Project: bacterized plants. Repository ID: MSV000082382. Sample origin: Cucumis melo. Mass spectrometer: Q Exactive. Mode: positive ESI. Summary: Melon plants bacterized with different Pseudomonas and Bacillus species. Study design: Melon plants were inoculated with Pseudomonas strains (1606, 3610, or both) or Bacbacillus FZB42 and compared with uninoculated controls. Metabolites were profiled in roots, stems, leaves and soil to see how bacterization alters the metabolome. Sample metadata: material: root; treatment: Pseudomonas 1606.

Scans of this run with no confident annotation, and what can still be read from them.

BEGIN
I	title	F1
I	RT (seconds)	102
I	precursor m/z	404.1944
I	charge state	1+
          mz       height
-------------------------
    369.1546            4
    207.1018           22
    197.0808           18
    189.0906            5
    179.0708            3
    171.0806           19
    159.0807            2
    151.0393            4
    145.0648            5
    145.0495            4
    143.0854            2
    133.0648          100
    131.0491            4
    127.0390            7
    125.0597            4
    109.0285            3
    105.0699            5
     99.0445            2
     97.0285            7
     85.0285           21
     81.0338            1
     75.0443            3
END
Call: Tentative formulas, best first: C18H30NO9+ (100% of fragment height). Small ions: 105.0699 C8H9+, 85.0285 C4H5O2+.

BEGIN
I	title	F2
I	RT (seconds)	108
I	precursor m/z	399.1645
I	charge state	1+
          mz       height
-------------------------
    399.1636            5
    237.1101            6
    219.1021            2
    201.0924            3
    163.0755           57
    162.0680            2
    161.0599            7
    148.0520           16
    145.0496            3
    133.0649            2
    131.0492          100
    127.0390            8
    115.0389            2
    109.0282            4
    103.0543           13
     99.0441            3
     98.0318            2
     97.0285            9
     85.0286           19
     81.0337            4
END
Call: [M+H-H2O]+ of C19H28O10; a weak lead is COc1cc(C=CCO)ccc1OC(CO)COC1OC(CO)C(O)C(O)C1O or something close to it.
Chance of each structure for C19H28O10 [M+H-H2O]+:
- 14% COc1cc(C=CCO)ccc1OC(CO)COC1OC(CO)C(O)C(O)C1O
- 4% COc1cc(C=CCOC(CO)COC2OC(CO)C(O)C(O)C2O)ccc1O
- 82% other
Annotated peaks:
- 85.0286 = C4H5O2+
- 97.0285 = C5H5O2+
- 103.0543 = C8H7+
- 127.0390 = C6H7O3+
- 131.0492 = C9H7O+
- 148.0520 = C9H8O2+•
- 161.0599 = C10H9O2+
- 163.0755 = C10H11O2+
- 399.1636 = C19H27O9+ precursor

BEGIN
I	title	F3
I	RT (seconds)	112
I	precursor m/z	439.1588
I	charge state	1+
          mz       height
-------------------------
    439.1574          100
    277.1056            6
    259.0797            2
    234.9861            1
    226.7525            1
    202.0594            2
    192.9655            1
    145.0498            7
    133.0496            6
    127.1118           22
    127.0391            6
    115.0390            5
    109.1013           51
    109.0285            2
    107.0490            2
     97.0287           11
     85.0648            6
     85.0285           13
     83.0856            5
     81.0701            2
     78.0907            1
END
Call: Likely formula C19H28O10 ([M+Na]+, ion C19H28NaO10+). This ion alone may not settle the call.
Annotated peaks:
- 81.0701 = C6H9+
- 83.0856 = C6H11+
- 85.0285 = C4H5O2+
- 85.0648 = C5H9O+
- 97.0287 = C5H5O2+
- 109.0285 = C6H5O2+
- 109.1013 = C8H13+
- 115.0390 = C5H7O3+
- 127.0391 = C6H7O3+
- 127.1118 = C8H15O+
- 133.0496 = C5H9O4+
- 145.0498 = C6H9O4+
- 277.1056 = C13H18NaO5+ loss of C6H10O5
- 439.1574 = C19H28NaO10+ precursor

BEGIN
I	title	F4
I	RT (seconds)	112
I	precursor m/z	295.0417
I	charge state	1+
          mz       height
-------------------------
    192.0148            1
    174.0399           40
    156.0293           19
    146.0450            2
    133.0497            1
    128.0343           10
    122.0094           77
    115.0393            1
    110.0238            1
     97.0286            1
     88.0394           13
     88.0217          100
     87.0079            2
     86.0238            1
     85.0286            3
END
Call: Tentative composition C9H15N2O5S2+. This ion alone may not settle the call.
Annotated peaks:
- 88.0217 = C3H6NS+
- 88.0394 = C3H6NO2+
- 128.0343 = C5H6NO3+ loss of C4H9NO2S2
- 156.0293 = C6H6NO4+ loss of C3H9NOS2

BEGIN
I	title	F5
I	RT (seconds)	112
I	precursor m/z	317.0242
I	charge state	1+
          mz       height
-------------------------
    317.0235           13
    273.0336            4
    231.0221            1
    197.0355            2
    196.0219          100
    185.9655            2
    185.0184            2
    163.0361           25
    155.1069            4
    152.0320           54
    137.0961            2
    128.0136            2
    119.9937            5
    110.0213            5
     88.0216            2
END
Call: Tentative composition C9H14N2NaO5S2+.
Annotated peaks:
- 110.0213 = C3H5NNaO2+
- 152.0320 = C5H7NNaO3+ loss of C4H7NO2S2
- 273.0336 = C8H14N2NaO3S2+ loss of CO2
- 317.0235 = C9H14N2NaO5S2+ precursor

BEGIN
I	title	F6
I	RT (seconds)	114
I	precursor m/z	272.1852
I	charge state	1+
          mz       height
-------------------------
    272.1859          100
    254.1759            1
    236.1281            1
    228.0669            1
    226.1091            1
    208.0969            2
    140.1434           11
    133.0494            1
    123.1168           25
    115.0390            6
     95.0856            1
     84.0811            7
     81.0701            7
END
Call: [M+H]+ of C14H25NO4; a weak lead is COC(=O)CCC(=O)OC1CC(C)(C)NC(C)(C)C1 or something close to it.
Chance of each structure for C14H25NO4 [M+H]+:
- 38% COC(=O)CCC(=O)OC1CC(C)(C)NC(C)(C)C1
- 37% CC1(C)CC(OC(=O)CCCC(=O)O)CC(C)(C)N1
- 25% other
Annotated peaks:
- 81.0701 = C6H9+ loss of C8H17NO4
- 84.0811 = C5H10N+ loss of C9H16O4
- 95.0856 = C7H11+ loss of C7H15NO4
- 115.0390 = C5H7O3+ loss of C9H19NO
- 123.1168 = C9H15+ loss of C5H11NO4
- 133.0494 = C5H9O4+ loss of C9H17N
- 140.1434 = C9H18N+ loss of C5H8O4
- 254.1759 = C14H24NO3+ loss of H2O
- 272.1859 = C14H26NO4+ precursor

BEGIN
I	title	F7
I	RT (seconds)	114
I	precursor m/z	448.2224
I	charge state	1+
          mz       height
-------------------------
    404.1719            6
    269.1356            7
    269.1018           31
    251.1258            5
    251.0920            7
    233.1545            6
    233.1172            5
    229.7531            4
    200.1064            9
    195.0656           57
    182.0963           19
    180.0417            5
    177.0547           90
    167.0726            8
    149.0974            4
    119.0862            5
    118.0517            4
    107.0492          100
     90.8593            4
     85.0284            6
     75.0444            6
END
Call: Small ions: 85.0284 C4H5O2+, 75.0444 C3H7O2+.

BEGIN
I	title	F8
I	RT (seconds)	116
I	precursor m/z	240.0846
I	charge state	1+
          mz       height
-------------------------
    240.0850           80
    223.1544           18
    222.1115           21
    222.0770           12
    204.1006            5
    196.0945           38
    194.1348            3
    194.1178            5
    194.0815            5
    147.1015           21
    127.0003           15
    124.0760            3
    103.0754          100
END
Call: Likely formula C9H15NO5 ([M+Na]+, ion C9H15NNaO5+).
Chance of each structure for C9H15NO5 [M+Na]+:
- 14% 2-[(2-carboxyacetyl)amino]-3-methylpentanoic acid, CCC(C)C(NC(=O)CC(=O)O)C(=O)O (in silico)
- 4% 2-[(2-carboxyacetyl)amino]-4-methylpentanoic acid, CC(C)CC(NC(=O)CC(=O)O)C(=O)O (in silico)
- 82% other
Annotated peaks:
- 103.0754 = C5H11O2+ loss of C4H4NNaO3
- 127.0003 = C3H4NaO4+ loss of C6H11NO
- 147.1015 = C7H15O3+ loss of C2NNaO2
- 196.0945 = C8H15NNaO3+ loss of CO2
- 240.0850 = C9H15NNaO5+ precursor

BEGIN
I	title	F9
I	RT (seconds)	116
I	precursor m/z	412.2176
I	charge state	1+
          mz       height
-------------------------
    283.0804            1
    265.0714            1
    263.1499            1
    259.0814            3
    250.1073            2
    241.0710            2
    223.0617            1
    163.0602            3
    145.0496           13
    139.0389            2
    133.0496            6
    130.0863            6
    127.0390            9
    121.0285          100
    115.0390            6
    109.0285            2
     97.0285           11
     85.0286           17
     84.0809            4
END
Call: [M+NH4]+ of C17H30O10; a weak lead is 3-Hexenylvicianoside, CCC=CCCOC1OC(COC2OCC(O)C(O)C2O)C(O)C(O)C1O or something close to it.
Annotated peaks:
- 85.0286 = C4H5O2+
- 97.0285 = C5H5O2+
- 115.0390 = C5H7O3+
- 121.0285 = C7H5O2+
- 127.0390 = C6H7O3+
- 133.0496 = C5H9O4+
- 145.0496 = C6H9O4+

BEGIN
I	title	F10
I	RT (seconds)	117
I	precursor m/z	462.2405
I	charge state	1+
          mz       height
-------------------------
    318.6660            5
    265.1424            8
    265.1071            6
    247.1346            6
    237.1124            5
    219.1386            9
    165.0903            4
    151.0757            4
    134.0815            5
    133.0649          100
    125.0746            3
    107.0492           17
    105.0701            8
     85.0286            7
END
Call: Tentative formulas, best first: C25H37NO5P+ (91% of fragment height); C27H32N3O4+ (91% of fragment height). Small ions: 134.0815 C5H12NO3+, 105.0701 C8H9+, 85.0286 C4H5O2+.

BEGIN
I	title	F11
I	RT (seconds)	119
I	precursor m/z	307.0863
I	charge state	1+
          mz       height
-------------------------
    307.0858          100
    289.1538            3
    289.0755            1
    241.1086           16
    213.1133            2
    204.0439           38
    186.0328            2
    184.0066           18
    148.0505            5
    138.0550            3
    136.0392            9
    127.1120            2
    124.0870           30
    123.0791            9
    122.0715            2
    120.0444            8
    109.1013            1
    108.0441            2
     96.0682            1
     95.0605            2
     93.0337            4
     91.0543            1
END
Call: Likely Cc1cc(C)nc(NS(=O)(=O)c2ccc(NC=O)cc2)n1 (C13H14N4O3S, [M+H]+). Class: Benzene and substituted derivatives.
Chance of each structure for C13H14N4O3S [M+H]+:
- 73% Cc1cc(C)nc(NS(=O)(=O)c2ccc(NC=O)cc2)n1
- 27% other
Annotated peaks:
- 93.0337 = C6H5O+
- 95.0605 = C5H7N2+
- 108.0441 = C6H6NO+ loss of C7H9N3O2S
- 120.0444 = C7H6NO+ (piece *c1ccc(NC=O)cc1)
- 122.0715 = C6H8N3+ (piece *Nc1nc(C)cc(C)n1)
- 123.0791 = C6H9N3+•
- 124.0870 = C6H10N3+ (piece *Nc1nc(C)cc(C)n1)
- 136.0392 = C7H6NO2+ loss of C6H9N3OS
- 138.0550 = C7H8NO2+ loss of C6H7N3OS
- 148.0505 = C7H6N3O+ loss of C6H9NO2S
- 184.0066 = C7H6NO3S+ (piece *S(=O)(=O)c1ccc(NC=O)cc1)
- 186.0328 = C6H8N3O2S+ (piece *S(=O)(=O)Nc1nc(C)cc(C)n1)
- 204.0439 = C6H10N3O3S+ loss of C7H5N
- 213.1133 = C12H13N4+ loss of CH2O3S
- 241.1086 = C13H13N4O+ loss of H2O2S
- 307.0858 = C13H15N4O3S+ precursor

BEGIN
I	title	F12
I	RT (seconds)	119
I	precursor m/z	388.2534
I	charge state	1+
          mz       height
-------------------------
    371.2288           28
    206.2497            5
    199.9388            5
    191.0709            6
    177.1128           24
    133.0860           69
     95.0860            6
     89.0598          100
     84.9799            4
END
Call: Likely Octaethylene glycol, OCCOCCOCCOCCOCCOCCOCCOCCO (C16H34O9, [M+NH4]+). Class: Organooxygen compounds.
Chance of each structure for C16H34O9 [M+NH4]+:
- 90% Octaethylene glycol, OCCOCCOCCOCCOCCOCCOCCOCCO
- 10% other
Annotated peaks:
- 89.0598 = C4H9O2+ (piece *CCOCCO)
- 95.0860 = C7H11+
- 133.0860 = C6H13O3+ (piece *CCOCCOCCO)
- 177.1128 = C8H17O4+ (piece *CCOCCOCCOCCO)
- 191.0709 = C11H11O3+ loss of C5H27NO6
- 371.2288 = C16H35O9+ loss of NH3

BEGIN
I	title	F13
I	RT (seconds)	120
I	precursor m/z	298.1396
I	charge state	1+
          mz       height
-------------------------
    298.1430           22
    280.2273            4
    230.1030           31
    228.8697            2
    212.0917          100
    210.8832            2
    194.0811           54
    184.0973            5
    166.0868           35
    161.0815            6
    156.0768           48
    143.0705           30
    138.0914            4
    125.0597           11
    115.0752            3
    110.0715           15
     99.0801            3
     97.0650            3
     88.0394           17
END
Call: Tentative formulas, best first: C13H20N3O5+ (93% of fragment height). Top candidate: [M+H]+ of C13H19N3O5. Under C13H20N3O5+: assigned ions: 230.1030 C10H16NO5+, 212.0917 C10H14NO4+, 194.0811 C10H12NO3+, 184.0973 C9H14NO3+, 166.0868 C9H12NO2+, 161.0815 C7H13O4+, 156.0768 C6H10N3O2+, 143.0705 C7H11O3+, 138.0914 C8H12NO+, 125.0597 C7H9O2+, 110.0715 C5H8N3+, 88.0394 C3H6NO2+.

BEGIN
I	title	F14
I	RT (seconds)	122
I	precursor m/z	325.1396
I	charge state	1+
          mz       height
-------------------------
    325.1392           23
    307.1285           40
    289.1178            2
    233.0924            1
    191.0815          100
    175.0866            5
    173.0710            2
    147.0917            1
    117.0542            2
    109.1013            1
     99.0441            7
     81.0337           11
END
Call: Likely Quinoxalinedione + 2Methyl +, Cc1cc2[nH]c(=O)c(=O)n(CC(O)C(O)C(O)CO)c2cc1C (C15H20N2O6, [M+H]+). Class: Diazanaphthalenes.
Chance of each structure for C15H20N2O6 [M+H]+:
- 84% Quinoxalinedione + 2Methyl +, Cc1cc2[nH]c(=O)c(=O)n(CC(O)C(O)C(O)CO)c2cc1C
- 16% other
Annotated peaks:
- 81.0337 = C5H5O+
- 99.0441 = C5H7O2+
- 175.0866 = C10H11N2O+ loss of C5H10O5
- 191.0815 = C10H11N2O2+ (piece *n1c(=O)c(=O)[nH]c2cc(C)c(C)cc21)
- 307.1285 = C15H19N2O5+ loss of H2O
- 325.1392 = C15H21N2O6+ precursor

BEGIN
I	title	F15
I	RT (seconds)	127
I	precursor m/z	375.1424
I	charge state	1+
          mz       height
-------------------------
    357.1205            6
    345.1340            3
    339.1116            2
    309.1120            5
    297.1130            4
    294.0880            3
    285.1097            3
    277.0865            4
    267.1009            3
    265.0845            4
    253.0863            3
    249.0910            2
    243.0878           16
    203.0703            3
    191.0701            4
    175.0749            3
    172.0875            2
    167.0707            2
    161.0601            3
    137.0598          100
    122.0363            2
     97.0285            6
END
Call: Tentative composition C20H23O7+. This scan alone may not settle the call.
Annotated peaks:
- 97.0285 = C5H5O2+
- 137.0598 = C8H9O2+
- 191.0701 = C11H11O3+ loss of C9H12O4
- 243.0878 = C11H15O6+ loss of C9H8O
- 277.0865 = C18H13O3+ loss of C2H10O4
- 309.1120 = C19H17O4+ loss of CH6O3

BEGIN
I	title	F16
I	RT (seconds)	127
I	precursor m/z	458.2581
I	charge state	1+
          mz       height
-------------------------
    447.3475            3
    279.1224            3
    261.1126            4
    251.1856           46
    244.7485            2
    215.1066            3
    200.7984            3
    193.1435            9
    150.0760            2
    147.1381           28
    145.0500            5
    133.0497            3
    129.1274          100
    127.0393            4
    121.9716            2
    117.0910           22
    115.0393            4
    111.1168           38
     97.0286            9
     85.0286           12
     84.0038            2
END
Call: Likely formula C19H36O11 ([M+NH4]+, ion C19H40NO11+). Class: Fatty Acyls. This scan alone may not settle the call.
Chance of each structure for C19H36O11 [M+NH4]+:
- 26% CCCCCCCOC1OC(CO)C(OC2OC(CO)C(O)C(O)C2O)C(O)C1O
- 5% CCCCCCCOC1OC(COC2OC(CO)C(O)C(O)C2O)C(O)C(O)C1O (in silico)
- 69% other
Annotated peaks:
- 85.0286 = C4H5O2+
- 97.0286 = C5H5O2+
- 111.1168 = C8H15+
- 117.0910 = C6H13O2+
- 127.0393 = C6H7O3+
- 129.1274 = C8H17O+
- 145.0500 = C6H9O4+
- 147.1381 = C8H19O2+
- 193.1435 = C9H21O4+
- 251.1856 = C12H27O5+

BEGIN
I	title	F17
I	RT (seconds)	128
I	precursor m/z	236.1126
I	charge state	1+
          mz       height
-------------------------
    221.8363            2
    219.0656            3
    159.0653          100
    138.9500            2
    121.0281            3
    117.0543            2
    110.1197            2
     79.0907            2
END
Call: Ion formula C9H18NO6+; adduct and structure open. This scan alone may not settle the call.
Chance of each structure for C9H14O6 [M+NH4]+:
- 31% triacetin, CC(=O)OCC(COC(C)=O)OC(C)=O
- 69% other
Annotated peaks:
- 159.0653 = C7H11O4+ loss of C2H7NO2

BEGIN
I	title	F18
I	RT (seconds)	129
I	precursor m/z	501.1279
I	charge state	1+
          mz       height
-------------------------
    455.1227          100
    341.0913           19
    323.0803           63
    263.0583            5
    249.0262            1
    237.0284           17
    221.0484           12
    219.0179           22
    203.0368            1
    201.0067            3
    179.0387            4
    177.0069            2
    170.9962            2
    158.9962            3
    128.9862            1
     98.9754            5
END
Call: Tentative formulas, best first: C19H25N4O10S+ (100% of fragment height). Precursor loses CH2O2 to 455.1227.

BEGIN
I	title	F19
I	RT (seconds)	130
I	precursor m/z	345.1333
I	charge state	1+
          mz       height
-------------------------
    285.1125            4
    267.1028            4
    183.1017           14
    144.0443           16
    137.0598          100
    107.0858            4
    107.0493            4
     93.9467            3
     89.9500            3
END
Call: Tentative composition C19H21O6+.
Chance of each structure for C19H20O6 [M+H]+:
- 18% COc1cc(O)ccc1CC1COc2cc(OC)c(C)c(O)c2C1=O
- 9% COc1cc(O)ccc1CC1COc2c(C)c(O)c(C)c(O)c2C1=O
- 7% COc1cc(CC2COc3c(ccc(OC)c3OC)C2=O)ccc1O
- 5% COc1cc(CC2COc3c(C)c(O)c(C)c(O)c3C2=O)ccc1O
- 5% COc1ccc(CC2COc3cc(OC)c(C)c(O)c3C2=O)cc1O
- 56% other
Annotated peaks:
- 137.0598 = C8H9O2+
- 183.1017 = C10H15O3+ loss of C9H6O3
- 267.1028 = C17H15O3+ loss of C2H6O3
- 285.1125 = C17H17O4+ loss of C2H4O2

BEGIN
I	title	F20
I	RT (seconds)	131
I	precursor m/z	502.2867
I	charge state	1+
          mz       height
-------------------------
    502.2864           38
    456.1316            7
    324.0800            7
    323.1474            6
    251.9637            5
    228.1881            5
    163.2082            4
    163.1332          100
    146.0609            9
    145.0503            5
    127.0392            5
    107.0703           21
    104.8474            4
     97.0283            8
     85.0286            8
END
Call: Tentative composition C21H44NO12+.
Annotated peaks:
- 85.0286 = C4H5O2+
- 97.0283 = C5H5O2+
- 107.0703 = C4H11O3+
- 127.0392 = C6H7O3+
- 145.0503 = C6H9O4+
- 163.1332 = C8H19O3+
- 502.2864 = C21H44NO12+ precursor

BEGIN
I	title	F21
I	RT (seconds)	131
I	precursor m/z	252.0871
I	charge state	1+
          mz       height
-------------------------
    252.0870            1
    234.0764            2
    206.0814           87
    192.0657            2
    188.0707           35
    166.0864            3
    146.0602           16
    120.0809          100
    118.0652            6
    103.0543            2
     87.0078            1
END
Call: Likely n-carboxyacetyl-d-phenylalanine, O=C(O)CC(=O)NC(Cc1ccccc1)C(=O)O (C12H13NO5, [M+H]+). Class: Carboxylic acids and derivatives.
Chance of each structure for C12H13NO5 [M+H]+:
- 75% n-carboxyacetyl-d-phenylalanine, O=C(O)CC(=O)NC(Cc1ccccc1)C(=O)O
- 25% other
Annotated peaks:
- 118.0652 = C8H8N+ loss of C4H6O5
- 120.0809 = C8H10N+ phenylalanine immonium
- 146.0602 = C9H8NO+ loss of C3H6O4
- 188.0707 = C11H10NO2+ loss of CH2O2 + H2O
- 206.0814 = C11H12NO3+ loss of CH2O2
- 252.0870 = C12H14NO5+ precursor

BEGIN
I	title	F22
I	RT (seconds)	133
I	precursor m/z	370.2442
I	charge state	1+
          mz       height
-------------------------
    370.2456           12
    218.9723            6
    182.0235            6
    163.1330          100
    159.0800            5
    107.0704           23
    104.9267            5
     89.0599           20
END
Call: Tentative formulas, best first: C16H36NO8+ (84% of fragment height). Top candidate: [M+NH4]+ of C16H32O8. Under C16H36NO8+: peaks explained: 163.1330 C8H19O3+, 159.0800 C11H11O+, 107.0704 C4H11O3+, 89.0599 C4H9O2+.
